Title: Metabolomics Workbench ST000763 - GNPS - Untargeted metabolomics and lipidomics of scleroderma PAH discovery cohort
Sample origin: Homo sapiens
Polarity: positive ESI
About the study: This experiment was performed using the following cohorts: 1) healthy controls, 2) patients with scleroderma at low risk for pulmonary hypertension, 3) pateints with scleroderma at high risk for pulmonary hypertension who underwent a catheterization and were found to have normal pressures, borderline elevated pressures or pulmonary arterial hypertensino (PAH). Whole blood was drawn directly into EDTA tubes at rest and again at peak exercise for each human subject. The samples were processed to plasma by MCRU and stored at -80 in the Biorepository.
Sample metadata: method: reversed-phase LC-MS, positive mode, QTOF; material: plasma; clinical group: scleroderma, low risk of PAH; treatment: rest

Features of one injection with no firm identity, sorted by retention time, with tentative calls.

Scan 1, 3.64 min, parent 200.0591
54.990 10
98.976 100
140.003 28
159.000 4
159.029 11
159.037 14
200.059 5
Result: Likely calcium adduct ion: CaC7H14NO3+.

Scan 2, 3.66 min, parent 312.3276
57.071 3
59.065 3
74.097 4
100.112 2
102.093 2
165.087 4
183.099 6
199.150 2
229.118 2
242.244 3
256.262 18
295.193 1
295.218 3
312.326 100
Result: Small ions: 100.112 C6H14N+, 74.097 C4H12N+, 57.071 C4H9+. Formula: undetermined. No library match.

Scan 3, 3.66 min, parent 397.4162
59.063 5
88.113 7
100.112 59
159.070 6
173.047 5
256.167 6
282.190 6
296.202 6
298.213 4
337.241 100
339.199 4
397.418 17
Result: Composition C25H53N2O+; not identified further. A better scan would help confirm this.

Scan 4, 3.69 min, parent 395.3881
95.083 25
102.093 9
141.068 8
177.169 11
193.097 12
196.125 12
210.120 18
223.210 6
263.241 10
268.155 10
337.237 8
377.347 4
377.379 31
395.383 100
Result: Losses from the precursor: H2O to 377.379. Formula: undetermined. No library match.

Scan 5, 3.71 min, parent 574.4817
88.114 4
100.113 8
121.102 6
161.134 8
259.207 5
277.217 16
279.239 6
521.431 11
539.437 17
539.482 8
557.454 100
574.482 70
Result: Composition C36H64NO4+; not identified further. A better scan would help confirm this.
Fragment ions: 121.102 C9H13+; 259.207 C18H27O+; 277.217 C18H29O2+; 557.454 C36H61O4+ (NH3 lost); 574.482 C36H64NO4+ (precursor)

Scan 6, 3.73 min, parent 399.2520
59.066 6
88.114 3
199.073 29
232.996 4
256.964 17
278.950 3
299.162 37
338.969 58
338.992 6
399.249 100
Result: Ion formula probably C18H40O7P+.

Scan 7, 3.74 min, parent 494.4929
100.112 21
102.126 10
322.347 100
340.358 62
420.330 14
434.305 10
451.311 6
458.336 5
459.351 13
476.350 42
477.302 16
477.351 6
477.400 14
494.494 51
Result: Ion formula probably C32H64NO2+.
Fragment ions: 100.112 C6H14N+; 322.347 C22H44N+; 340.358 C22H46NO+; 494.494 C32H64NO2+ (precursor)

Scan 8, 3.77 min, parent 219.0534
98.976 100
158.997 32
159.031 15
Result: Likely metal adduct ion.

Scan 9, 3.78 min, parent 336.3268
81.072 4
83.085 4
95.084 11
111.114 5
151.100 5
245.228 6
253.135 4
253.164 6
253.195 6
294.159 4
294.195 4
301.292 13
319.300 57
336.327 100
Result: Ion formula probably C22H42NO+.
Fragment ions: 83.085 C6H11+; 319.300 C22H39O+ (NH3 lost); 336.327 C22H42NO+ (precursor)

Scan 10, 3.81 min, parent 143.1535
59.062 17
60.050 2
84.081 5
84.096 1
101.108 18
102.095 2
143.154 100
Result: Ion C8H19N2+, likely [M+H]+ of C8H18N2; structure open. Likely class: Organonitrogen compounds.
Candidates for C8H18N2 [M+H]+, with the chance of each: N,N'-di(propan-2-yl)ethene-1,2-diamine, CC(C)NC=CNC(C)C 0.06; N,N'-di(propan-2-yl)ethanimidamide, CC(=NC(C)C)NC(C)C 0.06; something else 0.88
Fragment ions: 84.081 C5H10N+ (C3H9N lost); 101.108 C5H13N2+ (C3H6 lost); 143.154 C8H19N2+ (precursor)

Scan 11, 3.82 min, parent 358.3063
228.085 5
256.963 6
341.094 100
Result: Ion formula probably C22H41NNaO+. Another ion of the same compound would help confirm this. Some main peaks are unassigned, so the spectrum may be mixed.

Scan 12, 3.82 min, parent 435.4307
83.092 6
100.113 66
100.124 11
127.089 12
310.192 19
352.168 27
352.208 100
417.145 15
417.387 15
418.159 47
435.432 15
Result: Ion formula probably C28H55N2O+. A better scan would help confirm this.

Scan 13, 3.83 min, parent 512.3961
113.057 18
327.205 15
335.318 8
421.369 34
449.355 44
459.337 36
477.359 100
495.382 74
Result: Composition C29H54NO6+; not identified further. A better scan would help confirm this.

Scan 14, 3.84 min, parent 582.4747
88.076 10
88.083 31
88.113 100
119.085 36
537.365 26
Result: Small ions: 88.113 C5H14N+, 88.076 C4H10NO+. Formula: undetermined. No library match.

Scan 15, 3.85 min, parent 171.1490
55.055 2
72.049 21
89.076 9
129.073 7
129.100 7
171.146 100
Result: Ion formula probably C9H19N2O+. The call may need more than this one scan.

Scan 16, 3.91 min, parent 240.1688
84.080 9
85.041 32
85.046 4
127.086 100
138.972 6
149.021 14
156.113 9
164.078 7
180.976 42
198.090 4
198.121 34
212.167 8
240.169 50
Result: Losses from the precursor: C3H6 to 198.121. Small ions: 84.080 C5H10N+. Formula: undetermined. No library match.

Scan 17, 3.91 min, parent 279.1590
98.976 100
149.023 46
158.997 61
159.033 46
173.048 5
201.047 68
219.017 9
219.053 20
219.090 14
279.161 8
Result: Likely calcium adduct ion: CaC10H27N2O4+.

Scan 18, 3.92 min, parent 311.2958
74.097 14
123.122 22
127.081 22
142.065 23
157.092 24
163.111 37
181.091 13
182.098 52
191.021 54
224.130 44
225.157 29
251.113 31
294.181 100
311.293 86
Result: Ion formula probably C20H39O2+. A better scan would help confirm this.

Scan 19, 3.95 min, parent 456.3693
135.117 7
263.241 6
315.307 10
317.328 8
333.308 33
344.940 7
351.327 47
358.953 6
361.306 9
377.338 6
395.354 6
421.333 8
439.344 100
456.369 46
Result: Ion C26H50NO5+, likely [M+NH4]+ of C26H46O5; structure open. A better scan would help confirm this.
Candidates for C26H46O5 [M+NH4]+, with the chance of each: CCCCCCCCCCCCCCCCCC=C1CC(CO)(COC(C)=O)OC1=O 0.19; something else 0.81
Fragment ions: 135.117 C10H15+; 351.327 C23H43O2+; 395.354 C25H47O3+ (CH3NO2 lost); 421.333 C26H45O4+ (H2O + NH3 lost); 439.344 C26H47O5+ (NH3 lost); 456.369 C26H50NO5+ (precursor)

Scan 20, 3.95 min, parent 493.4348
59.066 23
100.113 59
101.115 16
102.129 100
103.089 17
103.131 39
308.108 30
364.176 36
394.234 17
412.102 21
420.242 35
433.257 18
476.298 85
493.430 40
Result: Small ions: 102.129 C6H16N+, 100.113 C6H14N+. Formula: undetermined. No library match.

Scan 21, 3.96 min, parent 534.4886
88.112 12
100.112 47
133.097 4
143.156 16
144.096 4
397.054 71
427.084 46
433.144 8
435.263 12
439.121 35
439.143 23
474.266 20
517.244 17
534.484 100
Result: Small ions: 133.097 C5H13N2O2+, 100.112 C6H14N+, 88.112 C5H14N+. Formula: undetermined. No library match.

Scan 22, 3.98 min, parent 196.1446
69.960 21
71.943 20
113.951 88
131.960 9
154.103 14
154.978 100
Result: Ion formula probably C10H18N3O+. Another ion of the same compound would help confirm this. Some main peaks are unassigned, so the spectrum may be mixed.

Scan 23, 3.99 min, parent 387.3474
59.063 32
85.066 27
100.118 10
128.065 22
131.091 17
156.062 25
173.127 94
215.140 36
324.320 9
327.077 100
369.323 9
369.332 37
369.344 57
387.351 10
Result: Ion C23H47O4+, likely [M+H]+ of C23H46O4; structure open. Some main peaks are unassigned, so the spectrum may be mixed.

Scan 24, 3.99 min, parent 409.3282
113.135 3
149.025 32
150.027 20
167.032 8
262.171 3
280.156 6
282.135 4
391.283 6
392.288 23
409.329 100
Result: Composition C23H46NaO4+; not identified further. Another ion of the same compound would help confirm this.

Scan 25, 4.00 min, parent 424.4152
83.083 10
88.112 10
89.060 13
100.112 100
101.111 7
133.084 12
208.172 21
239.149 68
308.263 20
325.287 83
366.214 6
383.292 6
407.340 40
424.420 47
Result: Ion formula probably C27H54NO2+.

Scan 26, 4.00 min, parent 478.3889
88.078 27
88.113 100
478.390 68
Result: Ion formula probably C29H52NO4+. Likely class: Steroids and steroid derivatives.
Fragment ions: 88.113 C5H14N+; 478.390 C29H52NO4+ (precursor)

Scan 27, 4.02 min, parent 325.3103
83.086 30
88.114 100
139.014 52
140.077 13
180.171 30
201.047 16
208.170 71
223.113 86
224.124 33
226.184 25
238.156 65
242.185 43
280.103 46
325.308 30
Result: Ion formula probably C21H41O2+. Another ion of the same compound would help confirm this. Some main peaks are unassigned, so the spectrum may be mixed.

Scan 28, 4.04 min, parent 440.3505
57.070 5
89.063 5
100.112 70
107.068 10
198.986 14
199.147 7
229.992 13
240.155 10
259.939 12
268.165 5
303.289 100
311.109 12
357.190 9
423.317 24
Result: Small ions: 100.112 C6H14N+, 57.070 C4H9+. Formula: undetermined. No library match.

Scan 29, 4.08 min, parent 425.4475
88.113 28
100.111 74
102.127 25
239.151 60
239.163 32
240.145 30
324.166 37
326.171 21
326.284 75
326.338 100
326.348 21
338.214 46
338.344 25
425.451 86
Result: Ion formula probably C27H57N2O+. A better scan would help confirm this.
